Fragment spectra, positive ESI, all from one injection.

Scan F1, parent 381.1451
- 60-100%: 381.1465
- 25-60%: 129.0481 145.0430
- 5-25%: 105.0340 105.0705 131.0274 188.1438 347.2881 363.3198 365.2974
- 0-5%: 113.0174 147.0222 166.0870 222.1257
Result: Ion formula probably C24H22NaO3+. This ion alone may not settle the call. RT = 6.4 min

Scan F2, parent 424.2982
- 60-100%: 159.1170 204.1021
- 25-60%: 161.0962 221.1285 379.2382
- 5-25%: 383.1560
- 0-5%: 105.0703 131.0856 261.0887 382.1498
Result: Ion formula probably C26H38N3O2+. Estimated probability 0.78. RT = 6.4 min.
Annotated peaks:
- m/z 131.0856 C10H11+
- m/z 159.1170 C12H15+
- m/z 161.0962 C11H13O+
- m/z 204.1021 C12H14NO2+
- m/z 221.1285 C12H17N2O2+
- m/z 379.2382 C24H31N2O2+

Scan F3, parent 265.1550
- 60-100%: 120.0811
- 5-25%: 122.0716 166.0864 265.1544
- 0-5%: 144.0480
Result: Likely Phenylalanylvaline, CC(C)C(NC(=O)C(N)Cc1ccccc1)C(=O)O or a close isomer (C14H20N2O3, [M+H]+). Likely class: Carboxylic acids and derivatives. Estimated probability 0.81. RT = 6.5 min.
Annotated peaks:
- m/z 120.0811 C8H10N+
- m/z 166.0864 C9H12NO2+
- m/z 265.1544 C14H21N2O3+ (precursor)
Structure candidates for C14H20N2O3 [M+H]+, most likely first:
- Phenylalanylvaline, CC(C)C(NC(=O)C(N)Cc1ccccc1)C(=O)O 0.38
- other 0.62

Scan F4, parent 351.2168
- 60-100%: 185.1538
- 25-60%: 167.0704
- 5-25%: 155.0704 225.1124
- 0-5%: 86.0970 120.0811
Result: Likely formula C20H30O5 ([M+H]+, ion C20H31O5+). Estimated probability 0.73. RT = 6.5 min.
Annotated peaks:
- m/z 155.0704 C8H11O3+
- m/z 167.0704 C9H11O3+
- m/z 185.1538 C11H21O2+
- m/z 225.1124 C12H17O4+

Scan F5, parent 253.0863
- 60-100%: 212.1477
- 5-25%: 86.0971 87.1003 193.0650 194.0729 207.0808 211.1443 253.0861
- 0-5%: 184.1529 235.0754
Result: Mass differences fit CH2O2 to 207.0808, C2H4O2 to 193.0650. Low-mass fragments fit 86.0971 C5H12N+. RT = 6.5 min

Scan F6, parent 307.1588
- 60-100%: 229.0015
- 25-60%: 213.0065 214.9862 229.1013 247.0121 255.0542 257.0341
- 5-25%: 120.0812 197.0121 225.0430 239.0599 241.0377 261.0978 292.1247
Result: Low-mass fragments fit 120.0812 C8H10N+. RT = 6.5 min

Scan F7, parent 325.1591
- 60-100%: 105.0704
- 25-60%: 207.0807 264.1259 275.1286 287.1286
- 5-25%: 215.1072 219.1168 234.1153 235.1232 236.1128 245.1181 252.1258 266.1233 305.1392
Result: The ion is C24H21O+. This scan alone may not settle the call. Much of the strong signal is not assigned to this ion. RT = 6.5 min

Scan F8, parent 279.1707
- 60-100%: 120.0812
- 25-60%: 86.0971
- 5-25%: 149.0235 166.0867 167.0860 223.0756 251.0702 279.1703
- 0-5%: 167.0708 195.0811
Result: Tentatively H-Ile-Phe, CCC(C)C(N)C(=O)NC(Cc1ccccc1)C(=O)O or a related isomer (C15H22N2O3, [M+H]+). Likely class: Carboxylic acids and derivatives. Estimated probability 0.63. RT = 6.5 min.
Annotated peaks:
- m/z 86.0971 C5H12N+
- m/z 120.0812 C8H10N+
- m/z 149.0235 C8H5O3+
- m/z 166.0867 C9H12NO2+
- m/z 167.0860 C13H11+
- m/z 279.1703 C15H23N2O3+ (precursor)
Structure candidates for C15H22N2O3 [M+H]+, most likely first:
- H-Leu-Phe-OH, CC(C)CC(N)C(=O)NC(Cc1ccccc1)C(=O)O 0.12
- H-Phe-Leu-OH, CC(C)CC(NC(=O)C(N)Cc1ccccc1)C(=O)O 0.06
- H-Ile-Phe, CCC(C)C(N)C(=O)NC(Cc1ccccc1)C(=O)O 0.05
- Phenylalanylisoleucine, CCC(C)C(NC(=O)C(N)Cc1ccccc1)C(=O)O 0.03
- other 0.74

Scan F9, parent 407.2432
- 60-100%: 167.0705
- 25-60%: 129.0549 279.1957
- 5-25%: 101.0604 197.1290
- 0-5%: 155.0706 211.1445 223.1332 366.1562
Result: Low-mass fragments fit 129.0549 C6H9O3+, 101.0604 C5H9O2+. RT = 6.6 min

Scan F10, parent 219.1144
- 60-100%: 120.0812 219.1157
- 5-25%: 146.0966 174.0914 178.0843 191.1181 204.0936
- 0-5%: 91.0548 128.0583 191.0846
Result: Low-mass fragments fit 146.0966 C10H12N+, 120.0812 C8H10N+. RT = 6.6 min

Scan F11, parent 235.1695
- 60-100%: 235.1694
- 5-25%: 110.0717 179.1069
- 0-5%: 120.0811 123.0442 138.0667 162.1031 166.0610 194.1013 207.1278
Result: Formula candidates: C15H23O2+ 0.13. Mass differences fit C4H8 to 179.1069. Low-mass fragments fit 162.1031 C9H12N3+. RT = 6.6 min

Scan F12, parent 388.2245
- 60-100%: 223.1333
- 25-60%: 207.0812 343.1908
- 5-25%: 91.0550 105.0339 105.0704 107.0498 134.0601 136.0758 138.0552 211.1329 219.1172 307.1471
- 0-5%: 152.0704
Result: Low-mass fragments fit 138.0552 C7H8NO2+, 136.0758 C8H10NO+, 107.0498 C7H7O+, 105.0704 C8H9+, 91.0550 C7H7+. RT = 6.6 min

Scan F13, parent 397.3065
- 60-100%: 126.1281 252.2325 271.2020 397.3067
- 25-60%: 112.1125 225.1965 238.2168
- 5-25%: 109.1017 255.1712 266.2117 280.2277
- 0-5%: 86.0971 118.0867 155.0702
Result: Likely formula C22H40N2O4 ([M+H]+, ion C22H41N2O4+). Likely class: Carboxylic acids and derivatives. Estimated probability 0.79. RT = 6.6 min.
Annotated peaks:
- m/z 86.0971 C5H12N+
- m/z 109.1017 C8H13+
- m/z 112.1125 C7H14N+
- m/z 126.1281 C8H16N+
- m/z 225.1965 C13H25N2O+
- m/z 238.2168 C15H28NO+
- m/z 252.2325 C16H30NO+
- m/z 255.1712 C13H23N2O3+
- m/z 266.2117 C16H28NO2+
- m/z 271.2020 C14H27N2O3+
- m/z 280.2277 C17H30NO2+
- m/z 397.3067 C22H41N2O4+ (precursor)

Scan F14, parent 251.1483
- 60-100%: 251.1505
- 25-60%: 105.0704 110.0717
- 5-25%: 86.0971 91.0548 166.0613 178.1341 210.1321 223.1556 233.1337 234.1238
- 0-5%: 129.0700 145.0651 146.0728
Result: Likely formula C12H18N4O2 ([M+H]+, ion C12H19N4O2+). Estimated probability 0.71. RT = 6.6 min.
Annotated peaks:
- m/z 86.0971 C5H12N+
- m/z 91.0548 C7H7+
- m/z 105.0704 C8H9+
- m/z 110.0717 C5H8N3+
- m/z 129.0700 C10H9+
- m/z 145.0651 C10H9O+
- m/z 146.0728 C10H10O+•
- m/z 166.0613 C7H8N3O2+
- m/z 178.1341 C10H16N3+
- m/z 223.1556 C11H19N4O+
- m/z 234.1238 C12H16N3O2+
- m/z 251.1505 C12H19N4O2+ (precursor)

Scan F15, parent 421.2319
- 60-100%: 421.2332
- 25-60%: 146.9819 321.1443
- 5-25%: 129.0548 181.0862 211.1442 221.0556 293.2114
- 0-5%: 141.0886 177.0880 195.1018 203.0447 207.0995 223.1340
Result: [M+Na]+ of C18H39O7P, probably Tri(butoxyethyl)phosphate, CCCCOCCOP(=O)(OCCOCCCC)OCCOCCCC. Likely class: Organic phosphoric acids and derivatives. Estimated probability 0.87. RT = 6.6 min.
Annotated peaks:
- m/z 129.0548 C6H9O3+
- m/z 141.0886 C6H14NaO2+
- m/z 146.9819 C2H5NaO4P+
- m/z 181.0862 C10H13O3+
- m/z 195.1018 C11H15O3+
- m/z 203.0447 C6H13NaO4P+
- m/z 221.0556 C6H15NaO5P+
- m/z 223.1340 C13H19O3+
- m/z 321.1443 C12H27NaO6P+
- m/z 421.2332 C18H39NaO7P+ (precursor)
Structure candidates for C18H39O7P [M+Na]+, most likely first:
- Tri(butoxyethyl)phosphate, CCCCOCCOP(=O)(OCCOCCCC)OCCOCCCC 0.87
- tris[2-(2-methylpropoxy)ethyl] phosphate, CC(C)COCCOP(=O)(OCCOCC(C)C)OCCOCC(C)C 0.03
- other 0.10

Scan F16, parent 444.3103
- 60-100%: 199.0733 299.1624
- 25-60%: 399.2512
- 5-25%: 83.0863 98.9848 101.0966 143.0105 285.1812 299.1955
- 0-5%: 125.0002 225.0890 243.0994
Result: Likely formula C20H43O7P ([M+NH4]+, ion C20H47NO7P+). Estimated probability 0.84. RT = 6.6 min.
Annotated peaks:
- m/z 83.0863 C6H11+
- m/z 98.9848 H4O4P+
- m/z 101.0966 C6H13O+
- m/z 143.0105 C2H8O5P+
- m/z 199.0733 C6H16O5P+
- m/z 299.1624 C12H28O6P+
- m/z 399.2512 C18H40O7P+
Structure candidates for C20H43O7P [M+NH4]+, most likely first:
- CCCCCCOCCOP(=O)(OCCOCCCC)OCCOCCCC (in silico) 0.10
- other 0.90

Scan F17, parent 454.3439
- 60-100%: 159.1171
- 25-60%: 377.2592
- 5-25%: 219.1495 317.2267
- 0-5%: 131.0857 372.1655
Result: Formula candidates: C28H44N3O2+ 0.31. Low-mass fragments fit 159.1171 C12H15+. RT = 6.7 min

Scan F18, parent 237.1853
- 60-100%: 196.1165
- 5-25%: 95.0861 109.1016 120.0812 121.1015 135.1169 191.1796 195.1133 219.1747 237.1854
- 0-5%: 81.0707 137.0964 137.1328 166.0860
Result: Likely formula C15H24O2 ([M+H]+, ion C15H25O2+). Much of the strong signal is not assigned to this ion. RT = 6.7 min

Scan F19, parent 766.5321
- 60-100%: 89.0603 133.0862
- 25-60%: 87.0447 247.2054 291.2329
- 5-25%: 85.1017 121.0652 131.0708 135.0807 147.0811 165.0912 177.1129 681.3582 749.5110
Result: Tentatively CCCCCCCCCc1ccc(OCCOCCOCCOCCOCCOCCOCCOCCOCCOCCOCCOCCO)cc1 or a related isomer (C39H72O13, [M+NH4]+). Estimated probability 0.52. RT = 6.7 min.
Annotated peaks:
- m/z 85.1017 C6H13+
- m/z 87.0447 C4H7O2+
- m/z 89.0603 C4H9O2+
- m/z 121.0652 C8H9O+
- m/z 131.0708 C6H11O3+
- m/z 133.0862 C6H13O3+
- m/z 135.0807 C9H11O+
- m/z 147.0811 C10H11O+
- m/z 165.0912 C10H13O2+
- m/z 177.1129 C8H17O4+
- m/z 247.2054 C17H27O+
- m/z 291.2329 C19H31O2+
Structure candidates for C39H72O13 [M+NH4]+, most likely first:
- CCCCCCCCCc1ccc(OCCOCCOCCOCCOCCOCCOCCOCCOCCOCCOCCOCCO)cc1 0.33
- CCCCCCC(C)(C)c1ccc(OCCOCCOCCOCCOCCOCCOCCOCCOCCOCCOCCOCCO)cc1 0.04
- other 0.63

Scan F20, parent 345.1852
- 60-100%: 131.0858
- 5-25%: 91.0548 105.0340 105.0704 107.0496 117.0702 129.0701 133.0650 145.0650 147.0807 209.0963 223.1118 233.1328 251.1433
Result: Ion formula probably C24H25O2+. Estimated probability 0.84. RT = 6.7 min.
Annotated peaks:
- m/z 91.0548 C7H7+
- m/z 105.0340 C7H5O+
- m/z 105.0704 C8H9+
- m/z 107.0496 C7H7O+
- m/z 117.0702 C9H9+
- m/z 129.0701 C10H9+
- m/z 131.0858 C10H11+
- m/z 133.0650 C9H9O+
- m/z 145.0650 C10H9O+
- m/z 147.0807 C10H11O+
- m/z 209.0963 C15H13O+
- m/z 223.1118 C16H15O+
- m/z 233.1328 C18H17+
- m/z 251.1433 C18H19O+

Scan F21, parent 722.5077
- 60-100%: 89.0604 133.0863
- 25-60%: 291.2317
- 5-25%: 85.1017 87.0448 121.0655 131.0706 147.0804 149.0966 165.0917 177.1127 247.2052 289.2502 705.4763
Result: Tentatively CCCCCCCCCc1ccc(OCCOCCOCCOCCOCCOCCOCCOCCOCCOCCOCCO)cc1 or a related isomer (C37H68O12, [M+NH4]+). Likely class: Phenol ethers. Estimated probability 0.52. RT = 6.7 min.
Annotated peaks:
- m/z 85.1017 C6H13+
- m/z 87.0448 C4H7O2+
- m/z 89.0604 C4H9O2+
- m/z 121.0655 C8H9O+
- m/z 131.0706 C6H11O3+
- m/z 133.0863 C6H13O3+
- m/z 147.0804 C10H11O+
- m/z 149.0966 C10H13O+
- m/z 165.0917 C10H13O2+
- m/z 177.1127 C8H17O4+
- m/z 247.2052 C17H27O+
- m/z 291.2317 C19H31O2+
Structure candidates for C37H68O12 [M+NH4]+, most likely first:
- CCCCCCCCCc1ccc(OCCOCCOCCOCCOCCOCCOCCOCCOCCOCCOCCO)cc1 0.34
- CCCCCCC(C)(C)c1ccc(OCCOCCOCCOCCOCCOCCOCCOCCOCCOCCOCCO)cc1 0.09
- CCC(C)CCC(CC)c1ccc(OCCOCCOCCOCCOCCOCCOCCOCCOCCOCCOCCO)cc1 0.04
- other 0.53

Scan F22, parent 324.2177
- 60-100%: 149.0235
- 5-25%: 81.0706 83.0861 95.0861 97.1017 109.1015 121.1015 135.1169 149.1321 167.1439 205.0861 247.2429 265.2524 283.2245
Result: Likely Dipentyl phthalate, CCCCCOC(=O)c1ccccc1C(=O)OCCCCC or a close isomer (C18H26O4, [M+NH4]+). Likely class: Benzene and substituted derivatives. Estimated probability 0.81. RT = 6.7 min.
Annotated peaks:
- m/z 81.0706 C6H9+
- m/z 83.0861 C6H11+
- m/z 95.0861 C7H11+
- m/z 97.1017 C7H13+
- m/z 109.1015 C8H13+
- m/z 121.1015 C9H13+
- m/z 135.1169 C10H15+
- m/z 149.0235 C8H5O3+
- m/z 149.1321 C11H17+
- m/z 167.1439 C11H19O+
Structure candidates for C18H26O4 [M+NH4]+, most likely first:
- 1-O-butyl 2-O-hexyl benzene-1,2-dicarboxylate, CCCCCCOC(=O)c1ccccc1C(=O)OCCCC 0.11
- Dipentyl phthalate, CCCCCOC(=O)c1ccccc1C(=O)OCCCCC 0.03
- other 0.86

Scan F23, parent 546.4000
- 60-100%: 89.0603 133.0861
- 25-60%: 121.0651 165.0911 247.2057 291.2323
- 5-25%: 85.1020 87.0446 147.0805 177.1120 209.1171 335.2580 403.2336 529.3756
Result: Tentatively CCCCCCCCCc1ccc(OCCOCCOCCOCCOCCOCCOCCO)cc1 or a related isomer (C29H52O8, [M+NH4]+). Likely class: Benzene and substituted derivatives. Estimated probability 0.52. RT = 6.8 min.
Annotated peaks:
- m/z 85.1020 C6H13+
- m/z 87.0446 C4H7O2+
- m/z 121.0651 C8H9O+
- m/z 147.0805 C10H11O+
- m/z 165.0911 C10H13O2+
- m/z 209.1171 C12H17O3+
- m/z 247.2057 C17H27O+
- m/z 291.2323 C19H31O2+
- m/z 403.2336 C20H35O8+
- m/z 529.3756 C29H53O8+
Structure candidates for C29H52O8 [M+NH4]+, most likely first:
- CCCCCCCCCc1ccc(OCCOCCOCCOCCOCCOCCOCCO)cc1 0.22
- CCCCCCC(C)(C)c1ccc(OCCOCCOCCOCCOCCOCCOCCO)cc1 0.18
- other 0.60

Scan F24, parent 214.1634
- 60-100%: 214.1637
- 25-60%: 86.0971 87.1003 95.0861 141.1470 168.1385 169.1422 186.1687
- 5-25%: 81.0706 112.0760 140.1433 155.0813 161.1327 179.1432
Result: Mass differences fit CO to 186.1687, CH3NO to 169.1422. Low-mass fragments fit 140.1433 C9H18N+, 95.0861 C7H11+, 86.0971 C5H12N+, 81.0706 C6H9+. RT = 6.8 min

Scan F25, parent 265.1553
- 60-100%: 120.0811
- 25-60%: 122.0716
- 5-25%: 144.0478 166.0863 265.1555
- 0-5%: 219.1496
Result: Likely Phenylalanylvaline, CC(C)C(NC(=O)C(N)Cc1ccccc1)C(=O)O or a close isomer (C14H20N2O3, [M+H]+). Estimated probability 0.87. RT = 6.8 min.
Annotated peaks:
- m/z 120.0811 C8H10N+
- m/z 166.0863 C9H12NO2+
- m/z 265.1555 C14H21N2O3+ (precursor)
Structure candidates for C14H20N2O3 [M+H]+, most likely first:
- Phenylalanylvaline, CC(C)C(NC(=O)C(N)Cc1ccccc1)C(=O)O 0.87
- other 0.13

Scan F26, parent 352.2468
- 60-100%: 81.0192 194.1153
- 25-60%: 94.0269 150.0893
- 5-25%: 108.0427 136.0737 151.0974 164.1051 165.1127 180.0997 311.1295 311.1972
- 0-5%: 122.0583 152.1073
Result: Likely formula C18H35NO4 ([M+Na]+, ion C18H35NNaO4+). Estimated probability 0.77. RT = 6.8 min.
Annotated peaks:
- m/z 81.0192 CH5O4+
- m/z 94.0269 C3H5NNaO+
- m/z 108.0427 C4H7NNaO+
- m/z 122.0583 C5H9NNaO+
- m/z 136.0737 C6H11NNaO+
- m/z 150.0893 C7H13NNaO+
- m/z 151.0974 C6H15O4+
- m/z 152.1073 C9H14NO+
- m/z 164.1051 C8H15NNaO+
- m/z 165.1127 C7H17O4+
- m/z 180.0997 C8H15NNaO2+
- m/z 194.1153 C9H17NNaO2+
Structure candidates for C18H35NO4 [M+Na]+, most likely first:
- CCCCCCCCC1OOC(CCCCCCCC(N)=O)O1 (in silico) 0.19
- other 0.81

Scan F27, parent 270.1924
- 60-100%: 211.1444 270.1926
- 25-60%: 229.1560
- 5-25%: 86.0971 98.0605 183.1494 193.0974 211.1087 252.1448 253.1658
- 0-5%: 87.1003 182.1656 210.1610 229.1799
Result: Ion formula probably C12H24N5O2+. Estimated probability 0.61. RT = 6.8 min.
Annotated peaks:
- m/z 86.0971 C5H12N+
- m/z 98.0605 C5H8NO+
- m/z 183.1494 C10H19N2O+
- m/z 210.1610 C11H20N3O+
- m/z 211.1444 C11H19N2O2+
- m/z 253.1658 C12H21N4O2+
- m/z 270.1926 C12H24N5O2+ (precursor)
Structure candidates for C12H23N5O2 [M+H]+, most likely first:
- cyclo(L-Leu-Arg), CC(C)CC1NC(=O)C(CCCNC(=N)N)NC1=O 0.27
- CCC(C)C1NC(=O)C(CCCNC(=N)N)NC1=O (in silico) 0.03
- other 0.70

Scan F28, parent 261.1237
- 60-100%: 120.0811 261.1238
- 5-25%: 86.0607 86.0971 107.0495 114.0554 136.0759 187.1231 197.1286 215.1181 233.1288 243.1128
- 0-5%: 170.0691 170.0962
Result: Likely cyclo(-L-Phe-D-6-Hyp), O=C1C(Cc2ccccc2)N=C(O)C2(O)CCCN12 or a close isomer (C14H16N2O3, [M+H]+). Estimated probability 0.72. RT = 6.9 min.
Annotated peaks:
- m/z 86.0607 C4H8NO+
- m/z 86.0971 C5H12N+
- m/z 107.0495 C7H7O+
- m/z 114.0554 C5H8NO2+
- m/z 120.0811 C8H10N+
- m/z 136.0759 C8H10NO+
- m/z 170.0962 C12H12N+
- m/z 187.1231 C12H15N2+
- m/z 215.1181 C13H15N2O+
- m/z 233.1288 C13H17N2O2+
- m/z 243.1128 C14H15N2O2+
- m/z 261.1238 C14H17N2O3+ (precursor)
Structure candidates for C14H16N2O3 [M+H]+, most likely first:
- cyclo(Phe-4-Hyp), O=C1C(Cc2ccccc2)N=C(O)C2CC(O)CN12 0.30
- cyclo(-L-Phe-D-6-Hyp), O=C1C(Cc2ccccc2)N=C(O)C2(O)CCCN12 0.22
- O=C1NC(Cc2ccccc2)C(=O)N2CCC(O)C12 0.08
- 3S-hydroxylcyclo(S-Pro-S-Phe), O=C1NC(Cc2ccccc2)C(=O)N2C(O)CCC12 0.06
- other 0.34

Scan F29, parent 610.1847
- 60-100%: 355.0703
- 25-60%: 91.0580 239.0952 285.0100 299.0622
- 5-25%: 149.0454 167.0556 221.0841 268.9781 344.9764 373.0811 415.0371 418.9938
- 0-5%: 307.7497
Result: Likely siloxane background ion. Estimated probability 0.95. RT = 7.0 min

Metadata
Species: Alteromonas
Mass spectrometer: Q Exactive
Run details: medium: iron-supplemented medium; genotype: wild type; extract: PPL SPE, not acidified
Project: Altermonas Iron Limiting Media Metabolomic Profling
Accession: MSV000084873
